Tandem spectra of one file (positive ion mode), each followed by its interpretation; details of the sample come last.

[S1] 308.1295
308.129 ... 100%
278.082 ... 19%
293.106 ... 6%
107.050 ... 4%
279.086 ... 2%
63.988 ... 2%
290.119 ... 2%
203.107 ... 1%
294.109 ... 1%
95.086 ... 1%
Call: Fragments with one fitting formula: 107.050 C7H7O+. tR 3.9 min.

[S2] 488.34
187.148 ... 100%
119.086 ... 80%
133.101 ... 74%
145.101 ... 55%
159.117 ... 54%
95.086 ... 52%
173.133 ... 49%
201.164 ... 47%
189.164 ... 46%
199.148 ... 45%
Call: Fragments with one fitting formula: 173.133 C13H17+, 119.086 C9H11+, 95.086 C7H11+. tR 4.1 min.

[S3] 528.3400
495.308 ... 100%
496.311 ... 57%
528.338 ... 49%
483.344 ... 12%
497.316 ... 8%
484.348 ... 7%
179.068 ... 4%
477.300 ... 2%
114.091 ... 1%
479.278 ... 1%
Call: Likely formula C30H48O6 ([M+Na]+, ion C30H48NaO6+). What was isolated is the M+1 isotope of that ion. tR 4.2 min.

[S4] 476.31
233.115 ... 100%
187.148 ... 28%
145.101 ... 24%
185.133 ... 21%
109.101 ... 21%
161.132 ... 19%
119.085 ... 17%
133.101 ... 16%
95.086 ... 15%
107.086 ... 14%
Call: Tentative composition C28H43O6+. What was isolated is the M+1 isotope of that ion. tR 3.5 min.

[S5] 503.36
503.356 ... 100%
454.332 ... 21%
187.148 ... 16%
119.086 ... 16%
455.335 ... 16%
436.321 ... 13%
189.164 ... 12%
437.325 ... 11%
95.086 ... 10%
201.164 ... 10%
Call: Fragments with one fitting formula: 119.086 C9H11+, 95.086 C7H11+. tR 3.7 min.

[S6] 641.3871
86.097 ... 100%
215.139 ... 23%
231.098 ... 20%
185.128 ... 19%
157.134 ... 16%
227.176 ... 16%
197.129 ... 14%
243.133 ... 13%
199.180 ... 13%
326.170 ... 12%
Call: Fragments with one fitting formula: 86.097 C5H12N+. Commonly read as 86.097 (leucine or isoleucine immonium), though other structures fit. tR 3.6 min.

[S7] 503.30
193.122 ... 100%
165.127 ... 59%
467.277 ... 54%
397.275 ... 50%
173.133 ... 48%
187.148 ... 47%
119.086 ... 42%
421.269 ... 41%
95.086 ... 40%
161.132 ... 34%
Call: Fragments with one fitting formula: 173.133 C13H17+, 119.086 C9H11+, 95.086 C7H11+. tR 3.6 min.

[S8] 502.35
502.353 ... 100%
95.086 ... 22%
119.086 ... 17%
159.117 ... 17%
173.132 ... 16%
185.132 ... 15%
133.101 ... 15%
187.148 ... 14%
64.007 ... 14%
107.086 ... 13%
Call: Fragments with one fitting formula: 173.132 C13H17+, 119.086 C9H11+, 107.086 C8H11+, 95.086 C7H11+. tR 3.7 min.

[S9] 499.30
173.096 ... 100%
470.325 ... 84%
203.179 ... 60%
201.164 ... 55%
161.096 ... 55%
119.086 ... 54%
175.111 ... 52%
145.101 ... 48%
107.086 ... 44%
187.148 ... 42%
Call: Fragments with one fitting formula: 119.086 C9H11+, 107.086 C8H11+. tR 3.6 min.

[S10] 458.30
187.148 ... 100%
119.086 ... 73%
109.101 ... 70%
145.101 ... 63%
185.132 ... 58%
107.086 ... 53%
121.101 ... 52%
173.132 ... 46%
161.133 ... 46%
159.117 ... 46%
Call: Fragments with one fitting formula: 173.132 C13H17+, 119.086 C9H11+, 109.101 C8H13+, 107.086 C8H11+. tR 3.5 min.

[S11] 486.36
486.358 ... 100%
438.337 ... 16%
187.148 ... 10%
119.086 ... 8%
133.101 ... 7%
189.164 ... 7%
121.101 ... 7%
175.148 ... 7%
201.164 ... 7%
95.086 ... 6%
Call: Fragments with one fitting formula: 119.086 C9H11+, 95.086 C7H11+. tR 4.0 min.

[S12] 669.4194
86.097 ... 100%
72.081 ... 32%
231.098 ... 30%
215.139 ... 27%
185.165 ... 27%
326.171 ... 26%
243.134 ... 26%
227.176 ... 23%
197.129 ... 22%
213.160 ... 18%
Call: Fragments with one fitting formula: 86.097 C5H12N+, 72.081 C4H10N+. Commonly read as 86.097 (leucine or isoleucine immonium), though other structures fit. tR 4.1 min.

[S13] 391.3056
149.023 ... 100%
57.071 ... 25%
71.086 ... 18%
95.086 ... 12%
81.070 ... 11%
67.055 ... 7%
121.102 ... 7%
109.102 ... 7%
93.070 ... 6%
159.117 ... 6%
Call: Fragments with one fitting formula: 109.102 C8H13+, 95.086 C7H11+, 93.070 C7H9+, 81.070 C6H9+, 71.086 C5H11+, 67.055 C5H7+, 57.071 C4H9+. tR 3.9 min.

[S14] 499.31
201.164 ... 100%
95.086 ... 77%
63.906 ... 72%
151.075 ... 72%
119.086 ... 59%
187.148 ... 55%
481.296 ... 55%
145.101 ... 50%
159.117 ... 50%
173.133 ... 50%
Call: Fragments with one fitting formula: 173.133 C13H17+, 119.086 C9H11+, 95.086 C7H11+. tR 3.5 min.

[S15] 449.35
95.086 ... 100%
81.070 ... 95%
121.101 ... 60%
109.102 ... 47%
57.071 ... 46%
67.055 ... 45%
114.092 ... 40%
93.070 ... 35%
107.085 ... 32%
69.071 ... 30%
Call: Fragments with one fitting formula: 109.102 C8H13+, 107.085 C8H11+, 95.086 C7H11+, 93.070 C7H9+, 81.070 C6H9+, 69.071 C5H9+, 67.055 C5H7+, 57.071 C4H9+. tR 4.2 min.

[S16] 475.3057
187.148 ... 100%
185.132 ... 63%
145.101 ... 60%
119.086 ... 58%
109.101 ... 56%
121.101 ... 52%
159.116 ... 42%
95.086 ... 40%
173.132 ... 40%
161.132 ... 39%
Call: Fragments with one fitting formula: 173.132 C13H17+, 119.086 C9H11+, 109.101 C8H13+, 95.086 C7H11+. tR 3.5 min.

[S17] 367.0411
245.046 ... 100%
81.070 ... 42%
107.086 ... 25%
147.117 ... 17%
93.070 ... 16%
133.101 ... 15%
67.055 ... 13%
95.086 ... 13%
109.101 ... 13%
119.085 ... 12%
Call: Fragments with one fitting formula: 119.085 C9H11+, 107.086 C8H11+, 95.086 C7H11+, 93.070 C7H9+, 81.070 C6H9+, 67.055 C5H7+. tR 3.6 min.

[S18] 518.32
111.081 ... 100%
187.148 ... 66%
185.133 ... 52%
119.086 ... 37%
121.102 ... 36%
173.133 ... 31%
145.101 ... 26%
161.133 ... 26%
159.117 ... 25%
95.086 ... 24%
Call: Likely formula C30H44O7 ([M+H]+, ion C30H45O7+). What was isolated is the M+1 isotope of that ion. tR 3.8 min.

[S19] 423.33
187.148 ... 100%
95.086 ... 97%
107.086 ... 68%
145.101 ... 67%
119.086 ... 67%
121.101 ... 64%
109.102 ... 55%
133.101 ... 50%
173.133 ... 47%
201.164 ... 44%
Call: Fragments with one fitting formula: 173.133 C13H17+, 119.086 C9H11+, 109.102 C8H13+, 107.086 C8H11+, 95.086 C7H11+. tR 4.1 min.

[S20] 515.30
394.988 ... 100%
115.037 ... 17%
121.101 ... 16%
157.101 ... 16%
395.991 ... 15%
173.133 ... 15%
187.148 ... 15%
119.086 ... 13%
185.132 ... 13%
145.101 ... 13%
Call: Fragments with one fitting formula: 173.133 C13H17+, 157.101 C12H13+, 119.086 C9H11+. tR 3.8 min.

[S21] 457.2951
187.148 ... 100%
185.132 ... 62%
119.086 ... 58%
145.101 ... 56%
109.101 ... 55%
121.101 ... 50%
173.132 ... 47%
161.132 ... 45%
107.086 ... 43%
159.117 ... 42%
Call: Fragments with one fitting formula: 173.132 C13H17+, 119.086 C9H11+, 109.101 C8H13+, 107.086 C8H11+. tR 3.5 min.

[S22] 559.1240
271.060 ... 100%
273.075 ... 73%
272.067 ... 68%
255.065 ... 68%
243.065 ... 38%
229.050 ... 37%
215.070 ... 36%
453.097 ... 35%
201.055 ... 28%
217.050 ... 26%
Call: Not annotated. tR 4.2 min.

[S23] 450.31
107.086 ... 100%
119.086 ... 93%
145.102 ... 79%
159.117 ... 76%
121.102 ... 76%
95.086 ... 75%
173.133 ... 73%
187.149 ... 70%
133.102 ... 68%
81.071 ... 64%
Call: Fragments with one fitting formula: 173.133 C13H17+, 119.086 C9H11+, 107.086 C8H11+, 95.086 C7H11+, 81.071 C6H9+. tR 3.8 min.

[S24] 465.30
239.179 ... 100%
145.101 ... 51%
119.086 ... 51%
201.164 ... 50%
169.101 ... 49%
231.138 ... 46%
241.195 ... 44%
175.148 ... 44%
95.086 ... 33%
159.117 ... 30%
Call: Fragments with one fitting formula: 169.101 C13H13+, 119.086 C9H11+, 95.086 C7H11+. tR 4.0 min.

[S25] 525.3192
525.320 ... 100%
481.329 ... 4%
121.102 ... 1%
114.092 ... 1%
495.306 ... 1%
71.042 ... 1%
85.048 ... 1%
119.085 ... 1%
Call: Fragments with one fitting formula: 119.085 C9H11+, 114.092 C6H12NO+. tR 4.0 min.

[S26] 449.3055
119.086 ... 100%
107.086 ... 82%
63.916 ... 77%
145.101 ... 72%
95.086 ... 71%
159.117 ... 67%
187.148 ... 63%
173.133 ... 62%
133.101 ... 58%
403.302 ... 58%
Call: Fragments with one fitting formula: 173.133 C13H17+, 119.086 C9H11+, 107.086 C8H11+, 95.086 C7H11+. tR 3.9 min.

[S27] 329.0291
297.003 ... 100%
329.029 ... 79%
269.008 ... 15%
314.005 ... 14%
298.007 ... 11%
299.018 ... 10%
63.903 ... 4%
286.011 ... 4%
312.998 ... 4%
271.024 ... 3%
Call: Not annotated. tR 3.4 min.

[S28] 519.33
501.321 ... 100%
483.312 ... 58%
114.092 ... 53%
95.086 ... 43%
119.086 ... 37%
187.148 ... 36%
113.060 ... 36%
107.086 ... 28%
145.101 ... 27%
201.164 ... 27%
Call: Fragments with one fitting formula: 119.086 C9H11+, 114.092 C6H12NO+, 107.086 C8H11+, 95.086 C7H11+. tR 3.9 min.

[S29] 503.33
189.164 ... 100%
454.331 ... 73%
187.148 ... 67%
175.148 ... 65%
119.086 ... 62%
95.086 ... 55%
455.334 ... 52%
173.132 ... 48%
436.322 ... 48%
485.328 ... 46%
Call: Fragments with one fitting formula: 173.132 C13H17+, 119.086 C9H11+, 95.086 C7H11+. tR 3.8 min.

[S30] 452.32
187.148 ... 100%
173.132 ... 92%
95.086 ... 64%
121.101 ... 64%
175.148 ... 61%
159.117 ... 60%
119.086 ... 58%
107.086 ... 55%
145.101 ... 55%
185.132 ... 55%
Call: Fragments with one fitting formula: 173.132 C13H17+, 119.086 C9H11+, 107.086 C8H11+, 95.086 C7H11+. tR 4.0 min.

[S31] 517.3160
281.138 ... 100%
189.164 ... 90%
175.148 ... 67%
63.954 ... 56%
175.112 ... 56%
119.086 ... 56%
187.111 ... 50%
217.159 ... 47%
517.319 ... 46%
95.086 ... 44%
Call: Fragments with one fitting formula: 119.086 C9H11+, 95.086 C7H11+. tR 3.7 min.

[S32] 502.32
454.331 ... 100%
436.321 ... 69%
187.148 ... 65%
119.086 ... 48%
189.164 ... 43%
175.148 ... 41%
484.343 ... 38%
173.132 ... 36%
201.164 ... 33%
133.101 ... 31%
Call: Fragments with one fitting formula: 173.132 C13H17+, 119.086 C9H11+. tR 3.8 min.

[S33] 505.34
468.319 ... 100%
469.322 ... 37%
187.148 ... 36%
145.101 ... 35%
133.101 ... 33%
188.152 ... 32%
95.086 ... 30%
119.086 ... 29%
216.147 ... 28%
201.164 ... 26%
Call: Fragments with one fitting formula: 119.086 C9H11+, 95.086 C7H11+. tR 4.0 min.

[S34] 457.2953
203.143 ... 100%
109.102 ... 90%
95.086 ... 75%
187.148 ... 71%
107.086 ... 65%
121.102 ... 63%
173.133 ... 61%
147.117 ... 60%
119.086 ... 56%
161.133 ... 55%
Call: Fragments with one fitting formula: 173.133 C13H17+, 119.086 C9H11+, 109.102 C8H13+, 107.086 C8H11+, 95.086 C7H11+. tR 3.9 min.

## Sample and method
Organism: Euphorbiaceae
Mass spectrometer: Q-Exactive Plus
Preparation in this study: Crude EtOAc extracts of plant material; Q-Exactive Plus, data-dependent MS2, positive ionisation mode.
Method: Q-Exactive Plus, ddMS2, positive mode
Material: plant crude extract
Extract: ethyl acetate
Setting: New Caledonia
Data set: New Caledonian Euphorbiaceae part1
Accession: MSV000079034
